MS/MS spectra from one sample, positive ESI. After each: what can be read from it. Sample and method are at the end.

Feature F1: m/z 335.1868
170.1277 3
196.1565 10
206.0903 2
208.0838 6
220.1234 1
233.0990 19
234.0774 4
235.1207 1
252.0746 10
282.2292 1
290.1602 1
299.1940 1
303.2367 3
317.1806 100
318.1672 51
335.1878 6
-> Composition C19H28ClN2O+; not identified further. This scan alone may not settle the call. Retention time: 9.6 min.

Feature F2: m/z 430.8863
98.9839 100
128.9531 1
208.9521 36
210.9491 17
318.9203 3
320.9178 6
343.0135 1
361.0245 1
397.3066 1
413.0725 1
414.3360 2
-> Reads as inorganic or metal-containing ion. Confidence 0.80. Retention time: 9.9 min.

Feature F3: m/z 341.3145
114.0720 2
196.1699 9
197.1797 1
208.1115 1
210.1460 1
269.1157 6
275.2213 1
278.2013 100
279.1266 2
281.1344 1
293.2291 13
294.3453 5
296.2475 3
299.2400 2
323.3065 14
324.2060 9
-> Best ion formula, uncertain: C20H41N2O2+. Some main peaks are unassigned, so the spectrum may be mixed. Retention time: 10.0 min.

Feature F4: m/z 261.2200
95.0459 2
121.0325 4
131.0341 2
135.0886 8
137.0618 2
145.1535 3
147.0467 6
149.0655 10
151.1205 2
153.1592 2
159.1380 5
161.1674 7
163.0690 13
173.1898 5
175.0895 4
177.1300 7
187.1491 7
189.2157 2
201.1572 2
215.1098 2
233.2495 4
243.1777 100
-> Composition C18H29O+; not identified further. This scan alone may not settle the call. Some main peaks are unassigned, so the spectrum may be mixed. Retention time: 10.0 min.

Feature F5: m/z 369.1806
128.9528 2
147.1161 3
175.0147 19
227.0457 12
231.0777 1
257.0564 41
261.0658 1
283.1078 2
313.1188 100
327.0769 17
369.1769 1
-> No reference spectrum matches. Tentative formulas, best first: C19H30O5P+, score 0.72; C24H26NaO2+, score 0.14. The first would be C19H29O5P as [M+H]+. Under C19H30O5P+: fragment formulas: 313.1188 C15H22O5P+, 257.0564 C11H14O5P+, 227.0457 C10H12O4P+, 175.0147 C6H8O4P+. Precursor loses C4H8 to 313.1188. Retention time: 10.0 min.

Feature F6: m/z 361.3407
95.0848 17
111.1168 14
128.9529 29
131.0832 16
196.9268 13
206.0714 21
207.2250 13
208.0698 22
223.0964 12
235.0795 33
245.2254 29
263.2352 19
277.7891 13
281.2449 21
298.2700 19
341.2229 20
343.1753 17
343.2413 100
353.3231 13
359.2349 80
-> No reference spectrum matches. No confident formula. By mass alone: 111.1168 C8H15+, 95.0848 C7H11+. Retention time: 10.0 min.

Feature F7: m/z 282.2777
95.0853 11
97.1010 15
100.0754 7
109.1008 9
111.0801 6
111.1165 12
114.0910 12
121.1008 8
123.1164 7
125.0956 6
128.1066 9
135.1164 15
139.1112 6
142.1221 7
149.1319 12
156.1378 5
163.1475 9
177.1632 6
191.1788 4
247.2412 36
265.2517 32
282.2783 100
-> A weak lead: FA 18:1 amide, C18H35NO, [M+H]+. Confidence 0.53. Retention time: 10.1 min.
Annotated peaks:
- 95.0853: C7H11+ (C11H25NO lost)
- 97.1010: C7H13+ (C11H23NO lost)
- 100.0754: C5H10NO+ (C13H26 lost)
- 109.1008: C8H13+ (C10H23NO lost)
- 111.0801: C7H11O+ (C11H25N lost)
- 111.1165: C8H15+ (C10H21NO lost)
- 114.0910: C6H12NO+ (C12H24 lost)
- 121.1008: C9H13+ (C9H23NO lost)
- 123.1164: C9H15+ (C9H21NO lost)
- 125.0956: C8H13O+ (C10H23N lost)
- 128.1066: C7H14NO+ (C11H22 lost)
- 135.1164: C10H15+ (C8H21NO lost)
- 139.1112: C9H15O+ (C9H21N lost)
- 142.1221: C8H16NO+ (C10H20 lost)
- 149.1319: C11H17+ (C7H19NO lost)
- 156.1378: C9H18NO+ (C9H18 lost)
- 247.2412: C18H31+ (H2O + NH3 lost)
- 265.2517: C18H33O+ (NH3 lost)
- 282.2783: C18H36NO+ (precursor)

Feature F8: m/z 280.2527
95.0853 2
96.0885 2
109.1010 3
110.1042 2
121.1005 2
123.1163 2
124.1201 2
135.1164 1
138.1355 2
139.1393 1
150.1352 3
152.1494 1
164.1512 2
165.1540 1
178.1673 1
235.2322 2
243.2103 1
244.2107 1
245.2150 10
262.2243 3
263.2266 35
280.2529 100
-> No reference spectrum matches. No confident formula. Precursor loses NH3 to 263.2266. Retention time: 10.3 min.

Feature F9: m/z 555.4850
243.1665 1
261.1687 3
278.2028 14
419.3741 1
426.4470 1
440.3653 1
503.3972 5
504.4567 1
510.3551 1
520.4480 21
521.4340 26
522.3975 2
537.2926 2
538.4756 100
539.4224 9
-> Best ion formula, uncertain: C36H63N2O2+. This scan alone may not settle the call. Some main peaks are unassigned, so the spectrum may be mixed. Retention time: 10.3 min.

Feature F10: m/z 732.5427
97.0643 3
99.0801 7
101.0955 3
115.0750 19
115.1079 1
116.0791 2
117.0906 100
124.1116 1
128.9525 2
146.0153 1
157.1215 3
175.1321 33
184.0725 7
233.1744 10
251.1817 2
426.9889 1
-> [M+NH4]+ of C36H74O13, probably PPG (12), CC(O)COC(C)COC(C)COC(C)COC(C)COC(C)COC(C)COC(C)COC(C)COC(C)COC(C)COC(C)CO. Likely class: Organooxygen compounds. Confidence 0.89. Retention time: 10.3 min.
Annotated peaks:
- 99.0801: C6H11O+
- 115.0750: C6H11O2+
- 117.0906: C6H13O2+
- 175.1321: C9H19O3+
- 233.1744: C12H25O4+
Chance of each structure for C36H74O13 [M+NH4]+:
- PPG (12), CC(O)COC(C)COC(C)COC(C)COC(C)COC(C)COC(C)COC(C)COC(C)COC(C)COC(C)COC(C)CO: 89%
- something else: 11%

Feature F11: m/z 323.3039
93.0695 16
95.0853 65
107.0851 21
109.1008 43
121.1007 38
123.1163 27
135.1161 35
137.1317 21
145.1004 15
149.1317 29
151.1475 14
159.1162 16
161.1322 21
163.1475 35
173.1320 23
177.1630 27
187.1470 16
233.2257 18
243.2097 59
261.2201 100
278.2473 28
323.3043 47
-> Best ion formula, uncertain: C20H39N2O+. Another ion of the same compound would help confirm this. Confidence 0.84. Retention time: 10.3 min.
Annotated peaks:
- 93.0695: C7H9+
- 95.0853: C7H11+
- 107.0851: C8H11+
- 109.1008: C8H13+
- 121.1007: C9H13+
- 123.1163: C9H15+
- 135.1161: C10H15+ (C10H24N2O lost)
- 137.1317: C10H17+ (C10H22N2O lost)
- 145.1004: C11H13+ (C9H26N2O lost)
- 149.1317: C11H17+ (C9H22N2O lost)
- 151.1475: C11H19+ (C9H20N2O lost)
- 159.1162: C12H15+ (C8H24N2O lost)
- 161.1322: C12H17+ (C8H22N2O lost)
- 163.1475: C12H19+ (C8H20N2O lost)
- 173.1320: C13H17+ (C7H22N2O lost)
- 177.1630: C13H21+ (C7H18N2O lost)
- 233.2257: C17H29+ (C3H10N2O lost)
- 278.2473: C18H32NO+ (C2H7N lost)
- 323.3043: C20H39N2O+ (precursor)

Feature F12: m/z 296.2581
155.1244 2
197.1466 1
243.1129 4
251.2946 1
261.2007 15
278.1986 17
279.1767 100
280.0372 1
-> Composition C18H34NO2+; not identified further. This scan alone may not settle the call. Some main peaks are unassigned, so the spectrum may be mixed. Retention time: 10.4 min.

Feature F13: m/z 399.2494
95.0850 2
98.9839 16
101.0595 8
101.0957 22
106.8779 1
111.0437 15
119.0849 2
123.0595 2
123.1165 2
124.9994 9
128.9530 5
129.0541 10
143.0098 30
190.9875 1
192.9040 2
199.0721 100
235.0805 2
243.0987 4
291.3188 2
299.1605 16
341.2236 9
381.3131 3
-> Likely Tri(butoxyethyl)phosphate, CCCCOCCOP(=O)(OCCOCCCC)OCCOCCCC or a close isomer (C18H39O7P, [M+H]+). Confidence 0.88. Retention time: 10.5 min.
Annotated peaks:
- 98.9839: H4O4P+
- 101.0595: C5H9O2+
- 101.0957: C6H13O+
- 111.0437: C6H7O2+
- 124.9994: C2H6O4P+
- 129.0541: C6H9O3+
- 143.0098: C2H8O5P+
- 199.0721: C6H16O5P+
- 243.0987: C8H20O6P+ (C10H20O lost)
- 299.1605: C12H28O6P+ (C6H12O lost)
Chance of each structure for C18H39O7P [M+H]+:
- Tri(butoxyethyl)phosphate, CCCCOCCOP(=O)(OCCOCCCC)OCCOCCCC: 45%
- something else: 55%

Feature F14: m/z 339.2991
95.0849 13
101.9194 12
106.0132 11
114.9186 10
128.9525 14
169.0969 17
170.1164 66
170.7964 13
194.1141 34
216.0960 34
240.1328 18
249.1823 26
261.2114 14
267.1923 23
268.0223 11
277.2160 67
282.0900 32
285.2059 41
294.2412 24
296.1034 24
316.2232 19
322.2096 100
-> Best ion formula, uncertain: C20H39N2O2+. This scan alone may not settle the call. Retention time: 10.5 min.

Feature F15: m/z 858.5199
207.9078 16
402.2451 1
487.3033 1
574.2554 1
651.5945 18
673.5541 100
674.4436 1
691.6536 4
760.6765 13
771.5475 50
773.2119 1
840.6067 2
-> Ion C46H78NNaO10P+, likely [M+Na]+ of C46H78NO10P; structure open. This scan alone may not settle the call. Confidence 0.91. Retention time: 10.6 min.
Annotated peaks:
- 651.5945: C44H77NO2+•

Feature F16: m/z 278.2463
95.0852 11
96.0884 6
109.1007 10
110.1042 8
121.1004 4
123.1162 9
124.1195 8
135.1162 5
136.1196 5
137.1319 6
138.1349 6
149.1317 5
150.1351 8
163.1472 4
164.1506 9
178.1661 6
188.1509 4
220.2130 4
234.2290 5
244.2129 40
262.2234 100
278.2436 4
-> Composition C18H32NO+; not identified further. This scan alone may not settle the call. Some main peaks are unassigned, so the spectrum may be mixed. Retention time: 10.6 min.

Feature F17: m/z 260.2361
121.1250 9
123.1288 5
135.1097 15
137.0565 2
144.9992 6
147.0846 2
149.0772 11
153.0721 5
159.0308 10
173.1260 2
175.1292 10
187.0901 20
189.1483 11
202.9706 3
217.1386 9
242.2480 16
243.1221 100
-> Best ion formula, uncertain: C18H30N+. This scan alone may not settle the call. Some main peaks are unassigned, so the spectrum may be mixed. Retention time: 10.7 min.

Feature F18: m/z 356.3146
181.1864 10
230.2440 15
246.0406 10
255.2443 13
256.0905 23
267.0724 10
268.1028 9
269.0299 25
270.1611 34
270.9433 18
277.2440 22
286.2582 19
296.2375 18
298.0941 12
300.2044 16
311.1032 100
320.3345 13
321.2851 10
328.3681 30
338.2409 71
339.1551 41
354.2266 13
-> Best ion formula, uncertain: C21H42NO3+. This scan alone may not settle the call. Some main peaks are unassigned, so the spectrum may be mixed. Retention time: 10.7 min.

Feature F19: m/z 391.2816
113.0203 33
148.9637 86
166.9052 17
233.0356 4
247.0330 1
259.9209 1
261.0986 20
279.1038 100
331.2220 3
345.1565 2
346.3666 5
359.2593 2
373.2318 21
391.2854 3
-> Best ion formula, uncertain: C24H39O4+. This scan alone may not settle the call. Some main peaks are unassigned, so the spectrum may be mixed. Retention time: 10.8 min.

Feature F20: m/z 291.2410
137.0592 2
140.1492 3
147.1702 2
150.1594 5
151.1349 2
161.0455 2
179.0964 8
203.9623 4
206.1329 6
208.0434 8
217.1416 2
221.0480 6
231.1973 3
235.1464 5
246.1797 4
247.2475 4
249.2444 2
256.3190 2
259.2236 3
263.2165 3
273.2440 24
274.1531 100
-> Composition C18H31N2O+; not identified further. This scan alone may not settle the call. Some main peaks are unassigned, so the spectrum may be mixed. Retention time: 10.9 min.

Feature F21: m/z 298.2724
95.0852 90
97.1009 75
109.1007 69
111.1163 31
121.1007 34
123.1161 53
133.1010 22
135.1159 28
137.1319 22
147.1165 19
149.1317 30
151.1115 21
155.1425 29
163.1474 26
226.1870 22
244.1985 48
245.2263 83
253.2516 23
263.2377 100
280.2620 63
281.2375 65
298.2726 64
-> Composition C18H36NO2+; not identified further. Confidence 1.00. Retention time: 10.9 min.
Annotated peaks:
- 95.0852: C7H11+
- 97.1009: C7H13+
- 109.1007: C8H13+ (C10H23NO2 lost)
- 111.1163: C8H15+ (C10H21NO2 lost)
- 121.1007: C9H13+ (C9H23NO2 lost)
- 123.1161: C9H15+ (C9H21NO2 lost)
- 133.1010: C10H13+ (C8H23NO2 lost)
- 135.1159: C10H15+ (C8H21NO2 lost)
- 137.1319: C10H17+ (C8H19NO2 lost)
- 147.1165: C11H15+ (C7H21NO2 lost)
- 149.1317: C11H17+ (C7H19NO2 lost)
- 151.1115: C10H15O+ (C8H21NO lost)
- 155.1425: C10H19O+ (C8H17NO lost)
- 163.1474: C12H19+ (C6H17NO2 lost)
- 245.2263: C18H29+ (2 H2O + NH3 lost)
- 253.2516: C17H33O+ (CH3NO lost)
- 280.2620: C18H34NO+ (H2O lost)
- 298.2726: C18H36NO2+ (precursor)
Chance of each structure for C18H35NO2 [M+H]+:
- CCCCCCCCCC(=O)CCCCCCCC(N)=O (in silico): 13%
- 10-oxooctadecanamide, CCCCCCCCC(=O)CCCCCCCCC(N)=O: 3%
- something else: 84%

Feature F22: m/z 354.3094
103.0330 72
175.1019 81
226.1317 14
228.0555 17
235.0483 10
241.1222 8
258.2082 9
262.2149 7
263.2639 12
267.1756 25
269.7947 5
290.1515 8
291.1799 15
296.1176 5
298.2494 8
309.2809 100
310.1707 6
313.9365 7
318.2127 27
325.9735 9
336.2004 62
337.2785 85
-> Best ion formula, uncertain: C20H40N3O2+. This scan alone may not settle the call. Some main peaks are unassigned, so the spectrum may be mixed. Retention time: 10.9 min.

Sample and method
Organism or sample type: Mus musculus
Instrument: LTQ Orbitrap Velos
Treatment: West Nile virus E218A mutant
Strain: C57BL/6J
Time: 1 days
Extract: MPLEx chloroform/methanol, lipid phase
Method: LC-MS/MS lipidomics, positive mode, C18 150 mm
Material: brain cortex
Study: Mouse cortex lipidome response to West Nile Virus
Tags: omics, lipidomics, WNV
Repository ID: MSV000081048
